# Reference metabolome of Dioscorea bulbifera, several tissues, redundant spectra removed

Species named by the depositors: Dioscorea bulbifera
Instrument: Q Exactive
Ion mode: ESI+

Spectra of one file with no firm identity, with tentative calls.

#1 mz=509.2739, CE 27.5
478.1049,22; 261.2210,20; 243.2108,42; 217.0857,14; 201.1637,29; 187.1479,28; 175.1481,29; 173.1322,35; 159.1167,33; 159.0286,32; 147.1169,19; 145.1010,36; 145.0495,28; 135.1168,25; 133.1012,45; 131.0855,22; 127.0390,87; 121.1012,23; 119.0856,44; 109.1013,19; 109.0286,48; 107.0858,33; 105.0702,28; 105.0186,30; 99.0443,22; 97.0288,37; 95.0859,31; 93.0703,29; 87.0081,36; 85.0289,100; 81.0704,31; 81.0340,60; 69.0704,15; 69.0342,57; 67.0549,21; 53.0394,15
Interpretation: Ion formula probably C27H41O9+. (p = 0.63).
Peaks:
m/z 53.0394 C4H5+
m/z 67.0549 C5H7+
m/z 69.0342 C4H5O+
m/z 69.0704 C5H9+
m/z 81.0340 C5H5O+
m/z 81.0704 C6H9+
m/z 85.0289 C4H5O2+
m/z 87.0081 C3H3O3+
m/z 93.0703 C7H9+
m/z 95.0859 C7H11+
m/z 97.0288 C5H5O2+
m/z 99.0443 C5H7O2+
m/z 105.0186 C3H5O4+
m/z 105.0702 C8H9+
m/z 107.0858 C8H11+
m/z 109.0286 C6H5O2+
m/z 109.1013 C8H13+
m/z 119.0856 C9H11+
m/z 121.1012 C9H13+
m/z 127.0390 C6H7O3+
m/z 131.0855 C10H11+
m/z 133.1012 C10H13+
m/z 135.1168 C10H15+
m/z 145.0495 C6H9O4+
m/z 145.1010 C11H13+
m/z 147.1169 C11H15+
m/z 159.0286 C6H7O5+
m/z 159.1167 C12H15+
m/z 173.1322 C13H17+
m/z 175.1481 C13H19+
m/z 187.1479 C14H19+
m/z 201.1637 C15H21+
m/z 217.0857 C13H13O3+
m/z 243.2108 C18H27+
m/z 261.2210 C18H29O+

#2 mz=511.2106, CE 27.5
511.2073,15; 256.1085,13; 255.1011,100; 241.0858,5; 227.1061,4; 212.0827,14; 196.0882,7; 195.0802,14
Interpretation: Ion formula probably C32H31O6+. (p = 0.68).
Peaks:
m/z 195.0802 C14H11O+
m/z 212.0827 C14H12O2+•
m/z 227.1061 C15H15O2+
m/z 241.0858 C15H13O3+
m/z 255.1011 C16H15O3+
m/z 256.1085 C16H16O3+•
m/z 511.2073 C32H31O6+ (precursor)

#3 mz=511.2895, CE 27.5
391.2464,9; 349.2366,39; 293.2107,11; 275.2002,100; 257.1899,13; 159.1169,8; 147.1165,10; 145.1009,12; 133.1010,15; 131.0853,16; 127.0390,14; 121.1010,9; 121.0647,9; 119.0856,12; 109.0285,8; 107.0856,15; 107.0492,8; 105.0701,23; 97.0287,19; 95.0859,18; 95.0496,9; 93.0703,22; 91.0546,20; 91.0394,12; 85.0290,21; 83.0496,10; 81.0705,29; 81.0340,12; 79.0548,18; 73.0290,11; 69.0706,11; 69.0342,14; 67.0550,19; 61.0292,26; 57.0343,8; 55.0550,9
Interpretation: Ion formula probably C27H43O9+. (p = 0.81).
Peaks:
m/z 55.0550 C4H7+
m/z 57.0343 C3H5O+
m/z 61.0292 C2H5O2+
m/z 67.0550 C5H7+
m/z 69.0342 C4H5O+
m/z 69.0706 C5H9+
m/z 73.0290 C3H5O2+
m/z 79.0548 C6H7+
m/z 81.0340 C5H5O+
m/z 81.0705 C6H9+
m/z 83.0496 C5H7O+
m/z 85.0290 C4H5O2+
m/z 91.0394 C3H7O3+
m/z 91.0546 C7H7+
m/z 93.0703 C7H9+
m/z 95.0496 C6H7O+
m/z 95.0859 C7H11+
m/z 97.0287 C5H5O2+
m/z 105.0701 C8H9+
m/z 107.0492 C7H7O+
m/z 107.0856 C8H11+
m/z 109.0285 C6H5O2+
m/z 119.0856 C9H11+
m/z 121.0647 C8H9O+
m/z 121.1010 C9H13+
m/z 127.0390 C6H7O3+
m/z 131.0853 C10H11+
m/z 133.1010 C10H13+
m/z 145.1009 C11H13+
m/z 147.1165 C11H15+
m/z 159.1169 C12H15+
m/z 257.1899 C18H25O+
m/z 275.2002 C18H27O2+
m/z 293.2107 C18H29O3+
m/z 349.2366 C21H33O4+
m/z 391.2464 C23H35O5+

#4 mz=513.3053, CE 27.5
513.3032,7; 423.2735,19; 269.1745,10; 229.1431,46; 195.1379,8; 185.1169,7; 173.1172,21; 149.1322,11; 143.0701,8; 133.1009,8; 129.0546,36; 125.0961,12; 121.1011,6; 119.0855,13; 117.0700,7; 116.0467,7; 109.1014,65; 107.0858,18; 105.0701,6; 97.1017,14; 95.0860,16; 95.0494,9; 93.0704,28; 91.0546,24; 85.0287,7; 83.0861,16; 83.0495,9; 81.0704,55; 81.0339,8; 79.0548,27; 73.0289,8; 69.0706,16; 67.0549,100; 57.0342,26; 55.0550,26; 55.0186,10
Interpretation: Ion C27H45O9+, likely [M+H]+ of C27H44O9; structure open. (p = 0.81).
Peaks:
m/z 55.0186 C3H3O+
m/z 55.0550 C4H7+
m/z 57.0342 C3H5O+
m/z 67.0549 C5H7+
m/z 69.0706 C5H9+
m/z 73.0289 C3H5O2+
m/z 79.0548 C6H7+
m/z 81.0339 C5H5O+
m/z 81.0704 C6H9+
m/z 83.0495 C5H7O+
m/z 83.0861 C6H11+
m/z 85.0287 C4H5O2+
m/z 91.0546 C7H7+
m/z 93.0704 C7H9+
m/z 95.0494 C6H7O+
m/z 95.0860 C7H11+
m/z 97.1017 C7H13+
m/z 105.0701 C8H9+
m/z 107.0858 C8H11+
m/z 109.1014 C8H13+
m/z 117.0700 C9H9+
m/z 119.0855 C9H11+
m/z 121.1011 C9H13+
m/z 125.0961 C8H13O+
m/z 129.0546 C6H9O3+
m/z 133.1009 C10H13+
m/z 143.0701 C7H11O3+
m/z 149.1322 C11H17+
m/z 173.1172 C9H17O3+
m/z 185.1169 C10H17O3+
m/z 195.1379 C12H19O2+
m/z 229.1431 C12H21O4+
m/z 269.1745 C15H25O4+
m/z 423.2735 C24H39O6+
m/z 513.3032 C27H45O9+ (precursor)

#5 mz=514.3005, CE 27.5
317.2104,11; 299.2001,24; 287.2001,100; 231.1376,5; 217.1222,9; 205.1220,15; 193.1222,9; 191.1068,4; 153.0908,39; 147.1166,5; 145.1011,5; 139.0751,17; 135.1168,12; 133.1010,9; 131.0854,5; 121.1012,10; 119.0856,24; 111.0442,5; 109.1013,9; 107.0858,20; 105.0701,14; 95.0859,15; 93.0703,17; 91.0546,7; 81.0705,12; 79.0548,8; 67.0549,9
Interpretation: Ion C26H44NO9+, likely [M+NH4]+ of C26H40O9; structure open. (p = 0.79).
Candidates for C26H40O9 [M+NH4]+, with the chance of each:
C=C1CCC2C(C)(COC3OC(CO)C(O)C(O)C3O)C(O)CCC2(C)C1CCC1=CCOC1=O, p=38%
something else, p=62%
Peaks:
m/z 67.0549 C5H7+
m/z 79.0548 C6H7+
m/z 81.0705 C6H9+
m/z 91.0546 C7H7+
m/z 93.0703 C7H9+
m/z 95.0859 C7H11+
m/z 105.0701 C8H9+
m/z 107.0858 C8H11+
m/z 109.1013 C8H13+
m/z 111.0442 C6H7O2+
m/z 119.0856 C9H11+
m/z 121.1012 C9H13+
m/z 131.0854 C10H11+
m/z 133.1010 C10H13+
m/z 135.1168 C10H15+
m/z 139.0751 C8H11O2+
m/z 145.1011 C11H13+
m/z 147.1166 C11H15+
m/z 153.0908 C9H13O2+
m/z 191.1068 C12H15O2+
m/z 193.1222 C12H17O2+
m/z 205.1220 C13H17O2+
m/z 217.1222 C14H17O2+
m/z 231.1376 C15H19O2+
m/z 287.2001 C19H27O2+
m/z 317.2104 C20H29O3+

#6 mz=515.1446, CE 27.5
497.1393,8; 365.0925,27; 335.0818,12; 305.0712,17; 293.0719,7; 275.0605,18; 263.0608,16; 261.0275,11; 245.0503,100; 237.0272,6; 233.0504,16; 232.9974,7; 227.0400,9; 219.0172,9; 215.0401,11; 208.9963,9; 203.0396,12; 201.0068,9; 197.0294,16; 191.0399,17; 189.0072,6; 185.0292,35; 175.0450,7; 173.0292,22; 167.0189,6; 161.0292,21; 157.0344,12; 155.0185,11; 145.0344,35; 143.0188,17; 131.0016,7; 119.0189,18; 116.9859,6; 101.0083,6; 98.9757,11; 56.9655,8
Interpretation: Precursor loses C6H12O6 to 335.0818, C12H20O10 to 191.0399. Formula candidates: C23H28N2NaO8S+ 0.14. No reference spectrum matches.

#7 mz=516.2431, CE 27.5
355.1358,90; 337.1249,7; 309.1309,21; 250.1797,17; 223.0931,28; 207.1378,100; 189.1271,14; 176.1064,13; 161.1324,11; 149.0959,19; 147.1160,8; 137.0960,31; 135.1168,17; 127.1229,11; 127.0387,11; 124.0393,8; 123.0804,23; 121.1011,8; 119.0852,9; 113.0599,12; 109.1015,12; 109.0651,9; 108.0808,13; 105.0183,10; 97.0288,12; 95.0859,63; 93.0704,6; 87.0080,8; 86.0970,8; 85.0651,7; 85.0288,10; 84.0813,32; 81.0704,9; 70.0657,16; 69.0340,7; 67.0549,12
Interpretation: Small ions: 161.1324 C12H17+, 149.0959 C10H13O+, 147.1160 C11H15+, 137.0960 C9H13O+, 135.1168 C10H15+, 127.1229 C7H15N2+, 127.0387 C6H7O3+, 124.0393 C6H6NO2+, 123.0804 C8H11O+, 121.1011 C9H13+, 119.0852 C9H11+, 113.0599 C6H9O2+, 109.1015 C8H13+, 109.0651 C7H9O+, 108.0808 C7H10N+, 105.0183 C3H5O4+, 97.0288 C5H5O2+, 95.0859 C7H11+, 93.0704 C7H9+, 87.0080 C3H3O3+, 86.0970 C5H12N+, 85.0651 C5H9O+, 85.0288 C4H5O2+, 84.0813 C5H10N+, 81.0704 C6H9+, 70.0657 C4H8N+, 69.0340 C4H5O+. Possible markers: 84.0813 (lysine or pipecolate immonium), 70.0657 (proline immonium). Formula: undetermined. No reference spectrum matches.

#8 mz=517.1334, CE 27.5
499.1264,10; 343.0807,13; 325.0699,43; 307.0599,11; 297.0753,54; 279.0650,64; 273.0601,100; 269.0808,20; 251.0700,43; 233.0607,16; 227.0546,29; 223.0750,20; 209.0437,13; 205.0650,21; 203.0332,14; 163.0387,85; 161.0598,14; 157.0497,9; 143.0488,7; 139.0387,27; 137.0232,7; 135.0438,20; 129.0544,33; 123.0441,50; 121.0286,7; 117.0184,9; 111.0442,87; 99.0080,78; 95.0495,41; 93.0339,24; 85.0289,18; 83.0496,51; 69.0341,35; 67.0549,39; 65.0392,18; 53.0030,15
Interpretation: [M+H]+ of C25H24O12; a weak lead is Isochlorogenic acid A, O=C(C=Cc1ccc(O)c(O)c1)OC1CC(O)(C(=O)O)CC(OC(=O)C=Cc2ccc(O)c(O)c2)C1O or something close to it. (p = 0.54).
Peaks:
m/z 53.0030 C3HO+
m/z 65.0392 C5H5+
m/z 67.0549 C5H7+
m/z 69.0341 C4H5O+
m/z 83.0496 C5H7O+
m/z 85.0289 C4H5O2+
m/z 93.0339 C6H5O+
m/z 95.0495 C6H7O+
m/z 99.0080 C4H3O3+
m/z 111.0442 C6H7O2+
m/z 117.0184 C4H5O4+
m/z 121.0286 C7H5O2+
m/z 123.0441 C7H7O2+
m/z 129.0544 C6H9O3+
m/z 135.0438 C8H7O2+
m/z 137.0232 C7H5O3+
m/z 139.0387 C7H7O3+
m/z 143.0488 C10H7O+
m/z 157.0497 C7H9O4+
m/z 161.0598 C10H9O2+
m/z 163.0387 C9H7O3+
m/z 203.0332 C11H7O4+
m/z 205.0650 C15H9O+
m/z 209.0437 C10H9O5+
m/z 223.0750 C15H11O2+
m/z 227.0546 C10H11O6+
m/z 251.0700 C16H11O3+
m/z 269.0808 C16H13O4+
m/z 273.0601 C11H13O8+
m/z 279.0650 C17H11O4+
m/z 297.0753 C17H13O5+
m/z 307.0599 C18H11O5+
m/z 325.0699 C18H13O6+
m/z 343.0807 C18H15O7+

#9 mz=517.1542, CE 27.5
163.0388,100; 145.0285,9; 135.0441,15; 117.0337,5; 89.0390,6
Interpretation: [M+H]+ of C22H28O14; a weak lead is O=C(C=Cc1ccc(OC2OC(CO)C(O)C(O)C2O)c(O)c1)OC1CC(O)(C(=O)O)CC(O)C1O or something close to it. (p = 0.52).
Candidates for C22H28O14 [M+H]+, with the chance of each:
O=C(C=Cc1ccc(OC2OC(CO)C(O)C(O)C2O)c(O)c1)OC1CC(O)(C(=O)O)CC(O)C1O, p=13%
4-O-(4-O-glucopyranosylcaffeoyl)quinic acid, O=C(C=Cc1ccc(OC2OC(CO)C(O)C(O)C2O)c(O)c1)OC1C(O)CC(O)(C(=O)O)CC1O, p=6%
something else, p=81%
Peaks:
m/z 89.0390 C7H5+
m/z 117.0337 C8H5O+
m/z 135.0441 C8H7O2+
m/z 145.0285 C9H5O2+
m/z 163.0388 C9H7O3+

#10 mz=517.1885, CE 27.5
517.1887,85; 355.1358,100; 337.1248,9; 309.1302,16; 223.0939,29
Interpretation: Ion formula probably C21H34NaO13+. (p = 0.89).
Peaks:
m/z 223.0939 C10H16NaO4+
m/z 309.1302 C14H22NaO6+
m/z 337.1248 C15H22NaO7+
m/z 355.1358 C15H24NaO8+
m/z 517.1887 C21H34NaO13+ (precursor)

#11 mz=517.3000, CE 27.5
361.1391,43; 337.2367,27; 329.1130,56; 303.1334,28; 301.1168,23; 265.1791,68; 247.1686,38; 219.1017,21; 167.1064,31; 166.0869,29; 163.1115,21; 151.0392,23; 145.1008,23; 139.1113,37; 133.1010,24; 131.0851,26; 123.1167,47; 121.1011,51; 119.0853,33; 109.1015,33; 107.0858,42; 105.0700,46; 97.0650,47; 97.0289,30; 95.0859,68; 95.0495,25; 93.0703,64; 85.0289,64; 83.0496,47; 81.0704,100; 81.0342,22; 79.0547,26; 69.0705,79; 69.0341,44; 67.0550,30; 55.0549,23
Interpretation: Precursor loses C6H12O6 to 337.2367. Small ions: 163.1115 C11H15O+, 145.1008 C11H13+, 133.1010 C10H13+, 131.0851 C10H11+, 123.1167 C9H15+, 121.1011 C9H13+, 119.0853 C9H11+, 109.1015 C8H13+, 107.0858 C8H11+, 105.0700 C8H9+, 97.0650 C6H9O+, 97.0289 C5H5O2+, 95.0859 C7H11+, 95.0495 C6H7O+, 93.0703 C7H9+, 85.0289 C4H5O2+, 83.0496 C5H7O+, 81.0704 C6H9+, 79.0547 C6H7+, 69.0705 C5H9+, 69.0341 C4H5O+. Formula: undetermined. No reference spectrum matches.

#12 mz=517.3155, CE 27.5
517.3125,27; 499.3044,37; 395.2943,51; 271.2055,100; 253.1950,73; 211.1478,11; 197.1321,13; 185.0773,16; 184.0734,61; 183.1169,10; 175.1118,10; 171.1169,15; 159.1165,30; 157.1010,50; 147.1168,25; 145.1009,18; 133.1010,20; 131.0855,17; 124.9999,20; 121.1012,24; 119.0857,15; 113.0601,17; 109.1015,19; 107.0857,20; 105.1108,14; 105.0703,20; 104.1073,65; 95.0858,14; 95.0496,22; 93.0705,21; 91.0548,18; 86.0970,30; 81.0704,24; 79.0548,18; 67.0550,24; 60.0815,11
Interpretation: Precursor loses H2O to 499.3044. Small ions: 171.1169 C13H15+, 159.1165 C12H15+, 157.1010 C12H13+, 147.1168 C11H15+, 145.1009 C11H13+, 133.1010 C10H13+, 131.0855 C10H11+, 121.1012 C9H13+, 119.0857 C9H11+, 113.0601 C6H9O2+, 109.1015 C8H13+, 107.0857 C8H11+, 105.0703 C8H9+, 104.1073 C5H14NO+, 95.0858 C7H11+, 95.0496 C6H7O+, 93.0705 C7H9+, 91.0548 C7H7+, 86.0970 C5H12N+, 81.0704 C6H9+, 79.0548 C6H7+. Possible markers: 104.1073 (choline), 91.0548 (benzyl or tropylium). Formula: undetermined. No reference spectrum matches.

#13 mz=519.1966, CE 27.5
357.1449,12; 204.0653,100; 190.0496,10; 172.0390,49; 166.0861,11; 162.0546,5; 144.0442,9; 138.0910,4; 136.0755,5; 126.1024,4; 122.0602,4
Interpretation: Precursor loses C6H10O5 to 357.1449. Formula candidates: C25H31N2O10+ 0.73. Under C25H31N2O10+: fragments: 357.1449 C19H21N2O5+, 204.0653 C11H10NO3+, 190.0496 C10H8NO3+, 172.0390 C10H6NO2+, 166.0861 C9H12NO2+, 162.0546 C9H8NO2+, 144.0442 C9H6NO+, 138.0910 C8H12NO+, 136.0755 C8H10NO+, 122.0602 C7H8NO+. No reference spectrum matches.

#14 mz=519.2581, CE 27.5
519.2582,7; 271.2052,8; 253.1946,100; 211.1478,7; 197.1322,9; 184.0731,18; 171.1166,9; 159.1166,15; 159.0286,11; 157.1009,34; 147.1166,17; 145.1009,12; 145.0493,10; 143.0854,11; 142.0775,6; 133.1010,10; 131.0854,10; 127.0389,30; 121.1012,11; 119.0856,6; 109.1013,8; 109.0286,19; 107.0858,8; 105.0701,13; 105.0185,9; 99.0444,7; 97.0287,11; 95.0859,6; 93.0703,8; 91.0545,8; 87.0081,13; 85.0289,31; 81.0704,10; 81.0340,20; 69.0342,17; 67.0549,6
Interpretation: Ion formula probably C28H39O9+. (p = 0.78).
Peaks:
m/z 67.0549 C5H7+
m/z 69.0342 C4H5O+
m/z 81.0340 C5H5O+
m/z 81.0704 C6H9+
m/z 85.0289 C4H5O2+
m/z 87.0081 C3H3O3+
m/z 91.0545 C7H7+
m/z 93.0703 C7H9+
m/z 95.0859 C7H11+
m/z 97.0287 C5H5O2+
m/z 99.0444 C5H7O2+
m/z 105.0185 C3H5O4+
m/z 105.0701 C8H9+
m/z 107.0858 C8H11+
m/z 109.0286 C6H5O2+
m/z 109.1013 C8H13+
m/z 119.0856 C9H11+
m/z 121.1012 C9H13+
m/z 127.0389 C6H7O3+
m/z 131.0854 C10H11+
m/z 133.1010 C10H13+
m/z 143.0854 C11H11+
m/z 145.0493 C6H9O4+
m/z 145.1009 C11H13+
m/z 147.1166 C11H15+
m/z 157.1009 C12H13+
m/z 159.0286 C6H7O5+
m/z 159.1166 C12H15+
m/z 171.1166 C13H15+
m/z 184.0731 C9H12O4+•
m/z 197.1322 C15H17+
m/z 211.1478 C16H19+
m/z 253.1946 C19H25+
m/z 271.2052 C19H27O+
m/z 519.2582 C28H39O9+ (precursor)

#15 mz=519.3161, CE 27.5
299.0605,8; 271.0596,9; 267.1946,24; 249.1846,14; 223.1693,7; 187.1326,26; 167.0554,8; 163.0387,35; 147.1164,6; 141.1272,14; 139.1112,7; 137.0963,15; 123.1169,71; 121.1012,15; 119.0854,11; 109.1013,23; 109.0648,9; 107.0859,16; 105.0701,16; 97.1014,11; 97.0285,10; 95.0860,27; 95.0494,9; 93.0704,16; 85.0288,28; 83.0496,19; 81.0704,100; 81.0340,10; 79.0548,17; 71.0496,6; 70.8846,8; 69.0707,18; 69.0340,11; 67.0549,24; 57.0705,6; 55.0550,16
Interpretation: Ion formula probably C26H47O10+. (p = 0.80).
Peaks:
m/z 55.0550 C4H7+
m/z 57.0705 C4H9+
m/z 67.0549 C5H7+
m/z 69.0340 C4H5O+
m/z 69.0707 C5H9+
m/z 71.0496 C4H7O+
m/z 79.0548 C6H7+
m/z 81.0340 C5H5O+
m/z 81.0704 C6H9+
m/z 83.0496 C5H7O+
m/z 85.0288 C4H5O2+
m/z 93.0704 C7H9+
m/z 95.0494 C6H7O+
m/z 95.0860 C7H11+
m/z 97.0285 C5H5O2+
m/z 97.1014 C7H13+
m/z 105.0701 C8H9+
m/z 107.0859 C8H11+
m/z 109.0648 C7H9O+
m/z 109.1013 C8H13+
m/z 119.0854 C9H11+
m/z 121.1012 C9H13+
m/z 123.1169 C9H15+
m/z 137.0963 C9H13O+
m/z 139.1112 C9H15O+
m/z 141.1272 C9H17O+
m/z 147.1164 C11H15+
m/z 163.0387 C9H7O3+
m/z 167.0554 C5H11O6+
m/z 187.1326 C10H19O3+
m/z 223.1693 C14H23O2+
m/z 249.1846 C16H25O2+
m/z 267.1946 C16H27O3+
